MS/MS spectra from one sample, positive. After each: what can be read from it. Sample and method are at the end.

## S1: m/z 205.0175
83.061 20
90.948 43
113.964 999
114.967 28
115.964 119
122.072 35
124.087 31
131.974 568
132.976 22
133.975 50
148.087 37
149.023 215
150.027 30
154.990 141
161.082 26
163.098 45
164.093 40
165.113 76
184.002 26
Reads as iron adduct ion (FeC7H9N4+). Confidence 0.77. Observed at 5.7 min.

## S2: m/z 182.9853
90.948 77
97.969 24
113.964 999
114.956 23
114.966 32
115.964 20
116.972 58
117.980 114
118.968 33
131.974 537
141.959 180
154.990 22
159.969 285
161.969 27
Reads as inorganic or metal-containing ion. Confidence 0.80. Observed at 5.7 min.

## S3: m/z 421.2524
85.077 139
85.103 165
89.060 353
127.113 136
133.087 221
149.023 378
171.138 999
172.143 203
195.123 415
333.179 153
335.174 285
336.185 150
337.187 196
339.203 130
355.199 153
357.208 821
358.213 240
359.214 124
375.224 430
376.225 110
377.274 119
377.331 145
By mass alone: 89.060 C4H9O2+. Possible markers: 89.060 (polyethylene glycol unit). Observed at 5.7 min.

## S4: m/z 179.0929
95.061 225 C5H7N2+
96.056 59 C4H6N3+
97.076 81 C5H9N2+
110.072 136 C5H8N3+
111.969 238
112.087 78 C5H10N3+
113.964 90
116.972 244
120.056 54 C6H6N3+
122.072 55 C6H8N3+
129.979 138
131.974 54
136.087 112 C7H10N3+
137.082 999 C6H9N4+
138.086 71
138.102 120
139.061 96 C5H7N4O+
139.098 100
139.988 102
157.974 77
161.082 60 C8H9N4+
179.093 229 C8H11N4O+ (precursor)
C8H11N4O+; most likely C8H10N4O as [M+H]+. No structure assigned. Confidence 0.82. Observed at 5.8 min.

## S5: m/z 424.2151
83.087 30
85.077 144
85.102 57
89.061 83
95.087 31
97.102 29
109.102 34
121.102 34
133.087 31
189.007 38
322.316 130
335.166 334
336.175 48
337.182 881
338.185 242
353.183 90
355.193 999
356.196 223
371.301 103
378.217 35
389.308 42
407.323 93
By mass alone: 85.102 C6H13+, 85.077 C4H9N2+. Observed at 5.8 min.

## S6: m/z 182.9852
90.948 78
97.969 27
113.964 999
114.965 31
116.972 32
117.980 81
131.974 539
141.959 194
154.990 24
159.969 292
Reads as inorganic or metal-containing ion. Confidence 0.80. Observed at 5.8 min.

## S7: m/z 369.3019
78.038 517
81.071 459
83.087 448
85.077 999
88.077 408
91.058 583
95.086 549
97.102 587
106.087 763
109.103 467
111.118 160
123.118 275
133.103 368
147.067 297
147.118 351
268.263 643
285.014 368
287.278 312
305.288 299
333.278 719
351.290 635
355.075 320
Losses from the precursor: CH2O2 + H2O to 305.288. By mass alone: 147.067 C7H7N4+, 111.118 C8H15+, 106.087 C4H12NO2+, 97.102 C7H13+, 95.086 C7H11+, 85.077 C4H9N2+. Observed at 5.9 min.

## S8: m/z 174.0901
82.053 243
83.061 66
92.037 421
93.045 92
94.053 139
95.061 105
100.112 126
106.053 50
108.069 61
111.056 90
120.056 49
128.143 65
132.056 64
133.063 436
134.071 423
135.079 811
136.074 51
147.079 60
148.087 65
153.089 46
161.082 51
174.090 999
By mass alone: 134.071 C7H8N3+, 132.056 C7H6N3+, 120.056 C6H6N3+. Observed at 5.9 min.

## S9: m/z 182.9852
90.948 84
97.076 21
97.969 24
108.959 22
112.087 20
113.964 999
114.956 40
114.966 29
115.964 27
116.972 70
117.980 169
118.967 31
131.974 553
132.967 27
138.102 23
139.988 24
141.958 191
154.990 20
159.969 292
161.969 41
Reads as inorganic or metal-containing ion. Confidence 0.80. Observed at 5.9 min.

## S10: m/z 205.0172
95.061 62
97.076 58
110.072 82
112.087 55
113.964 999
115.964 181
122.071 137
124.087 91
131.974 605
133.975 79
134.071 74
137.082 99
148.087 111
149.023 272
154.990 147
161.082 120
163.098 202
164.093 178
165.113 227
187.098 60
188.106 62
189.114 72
Reads as iron adduct ion (FeC7H9N4+). Confidence 0.77. Observed at 5.9 min.

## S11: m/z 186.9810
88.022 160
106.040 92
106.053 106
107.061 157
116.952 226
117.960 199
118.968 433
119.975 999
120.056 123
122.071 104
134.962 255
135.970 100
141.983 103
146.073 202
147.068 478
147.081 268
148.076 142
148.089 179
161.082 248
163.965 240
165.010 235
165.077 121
Reads as inorganic or metal-containing ion. A better scan would help confirm this. Confidence 0.78. Observed at 5.9 min.

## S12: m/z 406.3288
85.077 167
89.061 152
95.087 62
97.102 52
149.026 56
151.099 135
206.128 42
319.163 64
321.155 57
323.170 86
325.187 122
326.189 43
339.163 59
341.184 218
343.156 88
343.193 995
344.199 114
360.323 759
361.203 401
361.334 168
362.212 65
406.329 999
Composition C23H45NNaO3+; not identified further. This ion alone may not settle the call. Observed at 6.0 min.

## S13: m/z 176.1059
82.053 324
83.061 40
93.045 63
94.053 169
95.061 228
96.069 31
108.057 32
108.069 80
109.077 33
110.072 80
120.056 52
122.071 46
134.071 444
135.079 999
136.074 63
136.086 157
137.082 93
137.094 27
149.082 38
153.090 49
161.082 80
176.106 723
By mass alone: 134.071 C7H8N3+, 120.056 C6H6N3+, 110.072 C5H8N3+. Observed at 6.0 min.

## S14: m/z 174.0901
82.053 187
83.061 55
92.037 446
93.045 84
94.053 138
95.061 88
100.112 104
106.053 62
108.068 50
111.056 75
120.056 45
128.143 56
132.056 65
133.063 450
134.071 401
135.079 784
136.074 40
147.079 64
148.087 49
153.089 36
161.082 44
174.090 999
By mass alone: 134.071 C7H8N3+, 132.056 C7H6N3+, 120.056 C6H6N3+. Observed at 6.0 min.

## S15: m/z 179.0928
95.061 220 C5H7N2+
96.056 68 C4H6N3+
97.076 88 C5H9N2+
110.072 135 C5H8N3+
111.092 51 C6H11N2+
111.969 144
112.087 91 C5H10N3+
116.972 171
120.056 68 C6H6N3+
122.071 71 C6H8N3+
129.979 78
136.087 131 C7H10N3+
137.082 999 C6H9N4+
138.087 62
138.102 122
139.061 91 C5H7N4O+
139.098 82
139.988 69
157.974 48
161.082 64 C8H9N4+
162.102 42
179.093 238 C8H11N4O+ (precursor)
C8H11N4O+; most likely C8H10N4O as [M+H]+. No structure assigned. Confidence 0.83. Observed at 6.0 min.

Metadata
Listed for the study as a whole: Homo sapiens, environmental samples
Instrument: Orbitrap (Q-Exactive)
Study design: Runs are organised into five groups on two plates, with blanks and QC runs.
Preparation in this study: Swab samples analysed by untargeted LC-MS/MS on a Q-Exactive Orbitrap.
Material: swab
